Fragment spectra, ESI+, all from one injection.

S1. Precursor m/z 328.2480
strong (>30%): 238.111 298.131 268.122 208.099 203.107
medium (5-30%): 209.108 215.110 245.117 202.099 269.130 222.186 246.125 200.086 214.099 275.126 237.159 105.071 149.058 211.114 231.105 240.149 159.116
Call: Tentative composition C18H34NO4+. Much of the strong signal is not assigned to this ion. tR 2.5 min.

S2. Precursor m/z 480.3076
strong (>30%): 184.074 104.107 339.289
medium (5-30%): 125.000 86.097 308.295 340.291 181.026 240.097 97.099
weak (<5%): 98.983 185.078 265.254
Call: Ion formula C23H47NO7P+; adduct and structure open. tR 3.8 min.
Annotated peaks: 339.289 C21H39O3+ | 308.295 C20H38NO+ | 181.026 C5H10O5P+ | 125.000 C2H6O4P+ | 104.107 C5H14NO+ | 98.983 H4O4P+ | 86.097 C5H12N+

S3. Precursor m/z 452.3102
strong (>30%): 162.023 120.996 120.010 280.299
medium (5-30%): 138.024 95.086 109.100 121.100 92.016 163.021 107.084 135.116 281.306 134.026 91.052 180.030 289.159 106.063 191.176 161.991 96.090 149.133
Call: Tentative composition C24H42N3O5+. The call may need more than this one scan. Much of the strong signal is not assigned to this ion. tR 4.1 min.

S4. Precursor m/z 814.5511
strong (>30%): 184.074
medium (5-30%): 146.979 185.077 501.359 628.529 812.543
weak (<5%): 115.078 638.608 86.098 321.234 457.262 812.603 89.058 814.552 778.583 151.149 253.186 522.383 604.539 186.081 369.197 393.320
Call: Tentative composition C42H82NNaO10P+. This ion alone may not settle the call. tR 6.6 min.
Annotated peaks: 814.552 C42H82NNaO10P+ (precursor) | 638.608 C40H80NO4+ | 146.979 C3HNO6+•

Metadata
Species: Mus musculus
Instrument: impact
Study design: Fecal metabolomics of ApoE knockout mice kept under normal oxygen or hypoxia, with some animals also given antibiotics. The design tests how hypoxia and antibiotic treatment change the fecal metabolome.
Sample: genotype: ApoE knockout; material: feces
Data set: ApoE-Knockout Mice Hypoxia Antibiotics
